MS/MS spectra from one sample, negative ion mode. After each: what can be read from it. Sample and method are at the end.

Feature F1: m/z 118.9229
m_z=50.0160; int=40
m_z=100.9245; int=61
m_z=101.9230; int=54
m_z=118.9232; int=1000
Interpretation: Likely inorganic or metal-containing ion. A better scan would help confirm this. The spectrum may be mixed. Eluted at 14.2 min. CE 21.5.

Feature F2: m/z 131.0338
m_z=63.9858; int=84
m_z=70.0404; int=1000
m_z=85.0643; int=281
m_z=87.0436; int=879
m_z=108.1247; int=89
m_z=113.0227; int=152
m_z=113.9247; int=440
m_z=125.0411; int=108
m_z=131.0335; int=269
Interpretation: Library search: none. Formula: undetermined. Mass differences fit CO2 to 87.0436. The spectrum may be mixed. Eluted at 14.2 min. CE 21.5.

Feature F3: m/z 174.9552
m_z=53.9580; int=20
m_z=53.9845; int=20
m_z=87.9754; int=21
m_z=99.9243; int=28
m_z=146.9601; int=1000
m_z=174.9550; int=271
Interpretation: Likely inorganic or metal-containing ion. Eluted at 14.2 min. CE 21.5.

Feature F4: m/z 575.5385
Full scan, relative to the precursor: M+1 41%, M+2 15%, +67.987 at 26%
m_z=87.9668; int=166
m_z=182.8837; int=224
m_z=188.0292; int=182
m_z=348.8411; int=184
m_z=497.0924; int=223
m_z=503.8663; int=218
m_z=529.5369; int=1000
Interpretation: Likely inorganic or metal-containing ion. Eluted at 14.4 min. CE 21.5.

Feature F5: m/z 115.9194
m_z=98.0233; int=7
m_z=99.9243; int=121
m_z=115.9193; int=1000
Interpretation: Likely inorganic or metal-containing ion. Eluted at 14.2 min. CE 21.5.

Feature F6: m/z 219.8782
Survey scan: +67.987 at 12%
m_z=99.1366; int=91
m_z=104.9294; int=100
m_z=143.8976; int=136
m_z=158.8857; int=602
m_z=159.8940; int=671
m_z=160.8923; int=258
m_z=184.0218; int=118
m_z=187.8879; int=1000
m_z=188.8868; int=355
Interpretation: Likely inorganic or metal-containing ion. Eluted at 14.3 min. CE 21.5.

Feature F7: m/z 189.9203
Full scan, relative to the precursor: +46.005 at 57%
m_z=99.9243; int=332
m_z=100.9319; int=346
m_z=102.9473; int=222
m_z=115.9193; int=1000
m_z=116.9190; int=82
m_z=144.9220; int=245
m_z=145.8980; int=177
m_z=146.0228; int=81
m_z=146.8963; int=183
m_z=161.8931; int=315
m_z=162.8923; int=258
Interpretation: Likely inorganic or metal-containing ion. Eluted at 14.3 min. CE 21.5.

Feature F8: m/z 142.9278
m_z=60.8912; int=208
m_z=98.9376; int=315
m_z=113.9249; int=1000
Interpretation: Likely inorganic or metal-containing ion. A better scan would help confirm this. The spectrum may be mixed. Eluted at 14.3 min. CE 21.5.

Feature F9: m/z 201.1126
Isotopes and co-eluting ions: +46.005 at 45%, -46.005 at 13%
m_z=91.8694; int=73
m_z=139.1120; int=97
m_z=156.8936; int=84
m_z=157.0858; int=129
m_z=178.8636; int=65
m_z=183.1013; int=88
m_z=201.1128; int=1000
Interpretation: Ion formula probably C10H17O4-. Eluted at 14.3 min. CE 21.5.

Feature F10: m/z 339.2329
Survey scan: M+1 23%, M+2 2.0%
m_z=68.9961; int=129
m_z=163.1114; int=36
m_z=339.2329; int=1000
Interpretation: Composition C23H31O2-; not identified further. A better scan would help confirm this. Eluted at 14.3 min. CE 21.5.

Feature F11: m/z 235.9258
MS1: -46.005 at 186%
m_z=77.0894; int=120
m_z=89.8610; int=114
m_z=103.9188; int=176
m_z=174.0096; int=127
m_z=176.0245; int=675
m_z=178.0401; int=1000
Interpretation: Likely inorganic or metal-containing ion. A better scan would help confirm this. Eluted at 14.2 min. CE 21.5.

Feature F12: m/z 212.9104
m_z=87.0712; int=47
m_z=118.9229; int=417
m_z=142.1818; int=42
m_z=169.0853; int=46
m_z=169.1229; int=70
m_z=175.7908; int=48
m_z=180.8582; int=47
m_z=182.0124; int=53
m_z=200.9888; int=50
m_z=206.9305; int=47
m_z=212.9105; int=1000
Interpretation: Likely inorganic or metal-containing ion. A better scan would help confirm this. Eluted at 14.2 min. CE 21.5.

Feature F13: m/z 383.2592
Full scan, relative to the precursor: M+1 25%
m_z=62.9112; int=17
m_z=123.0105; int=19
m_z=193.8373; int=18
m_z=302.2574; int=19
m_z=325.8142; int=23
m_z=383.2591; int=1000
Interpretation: Ion formula probably C25H35O3-. Eluted at 14.4 min. CE 21.5.

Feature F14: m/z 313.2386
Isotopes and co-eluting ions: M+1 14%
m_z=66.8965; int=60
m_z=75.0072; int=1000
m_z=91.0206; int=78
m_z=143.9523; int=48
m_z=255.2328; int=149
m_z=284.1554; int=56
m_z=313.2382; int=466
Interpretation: C18H33O4-; most likely C18H34O4 as [M-H]-. No structure assigned. Some main peaks are unassigned, so the spectrum may be mixed. Eluted at 14.3 min. CE 21.5.

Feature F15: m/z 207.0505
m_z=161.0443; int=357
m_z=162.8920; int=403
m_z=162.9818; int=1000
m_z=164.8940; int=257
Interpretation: Likely inorganic or metal-containing ion. The spectrum may be mixed. Eluted at 14.2 min. CE 21.5.

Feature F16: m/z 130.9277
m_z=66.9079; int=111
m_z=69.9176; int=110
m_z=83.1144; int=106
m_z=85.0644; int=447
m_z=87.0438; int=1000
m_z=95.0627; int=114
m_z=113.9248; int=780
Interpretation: Likely inorganic or metal-containing ion. A better scan would help confirm this. The spectrum may be mixed. Eluted at 14.2 min. CE 21.5.

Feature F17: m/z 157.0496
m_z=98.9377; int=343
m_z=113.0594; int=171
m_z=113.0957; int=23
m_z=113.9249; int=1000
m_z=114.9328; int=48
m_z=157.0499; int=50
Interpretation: Likely inorganic or metal-containing ion. The spectrum may be mixed. Eluted at 14.2 min. CE 21.5.

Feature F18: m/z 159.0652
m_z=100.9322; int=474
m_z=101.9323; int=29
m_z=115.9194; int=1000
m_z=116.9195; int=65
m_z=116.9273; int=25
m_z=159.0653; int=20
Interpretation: Likely inorganic or metal-containing ion. The spectrum may be mixed. Eluted at 14.2 min. CE 21.5.

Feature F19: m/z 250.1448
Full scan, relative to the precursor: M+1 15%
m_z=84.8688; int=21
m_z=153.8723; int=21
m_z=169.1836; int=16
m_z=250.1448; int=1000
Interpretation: Likely inorganic or metal-containing ion. A better scan would help confirm this. Eluted at 14.2 min. CE 21.5.

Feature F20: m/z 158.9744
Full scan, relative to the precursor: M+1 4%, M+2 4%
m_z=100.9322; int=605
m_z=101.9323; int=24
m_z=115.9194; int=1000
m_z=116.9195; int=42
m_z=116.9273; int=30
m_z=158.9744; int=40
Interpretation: Likely inorganic or metal-containing ion. Eluted at 14.2 min. CE 21.5.

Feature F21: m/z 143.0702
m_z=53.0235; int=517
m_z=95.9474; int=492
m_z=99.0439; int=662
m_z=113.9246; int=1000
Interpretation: Likely inorganic or metal-containing ion. A better scan would help confirm this. The spectrum may be mixed. Eluted at 14.2 min. CE 21.5.

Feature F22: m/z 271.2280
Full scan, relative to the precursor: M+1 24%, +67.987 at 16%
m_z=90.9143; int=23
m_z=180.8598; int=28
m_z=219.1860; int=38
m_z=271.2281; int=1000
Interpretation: Ion formula probably C16H31O3-. Eluted at 14.2 min. CE 21.5.

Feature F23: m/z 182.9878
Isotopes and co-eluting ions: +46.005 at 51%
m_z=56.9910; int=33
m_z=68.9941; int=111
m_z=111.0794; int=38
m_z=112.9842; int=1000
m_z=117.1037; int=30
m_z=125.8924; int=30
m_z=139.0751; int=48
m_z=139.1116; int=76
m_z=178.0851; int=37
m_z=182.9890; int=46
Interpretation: Likely inorganic or metal-containing ion. A better scan would help confirm this. Eluted at 14.2 min. CE 21.5.

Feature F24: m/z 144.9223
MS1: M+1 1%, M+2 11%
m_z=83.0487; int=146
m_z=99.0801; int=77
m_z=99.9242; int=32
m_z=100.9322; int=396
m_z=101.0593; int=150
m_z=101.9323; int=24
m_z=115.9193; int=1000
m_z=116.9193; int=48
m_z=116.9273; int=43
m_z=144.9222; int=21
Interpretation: Likely inorganic or metal-containing ion. Eluted at 14.2 min. CE 21.5.

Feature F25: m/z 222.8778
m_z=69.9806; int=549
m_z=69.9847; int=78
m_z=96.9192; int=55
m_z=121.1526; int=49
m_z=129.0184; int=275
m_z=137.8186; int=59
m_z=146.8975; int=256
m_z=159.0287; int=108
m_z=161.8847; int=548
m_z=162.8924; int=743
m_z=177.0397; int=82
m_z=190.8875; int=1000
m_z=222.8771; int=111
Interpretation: Likely inorganic or metal-containing ion. Eluted at 14.3 min. CE 21.5.

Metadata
Sample origin: Solanum lycopersicum
Instrument: Thermo Q Exactive Plus Orbitrap
Preparation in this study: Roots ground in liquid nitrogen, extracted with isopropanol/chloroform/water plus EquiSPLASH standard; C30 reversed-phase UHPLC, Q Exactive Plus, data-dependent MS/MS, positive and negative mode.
Strain: Moneymaker
Material: roots
Extract: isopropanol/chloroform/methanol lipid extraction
Method: C30 reversed phase, negative mode
Treatment: control (no waterlogging)
Title: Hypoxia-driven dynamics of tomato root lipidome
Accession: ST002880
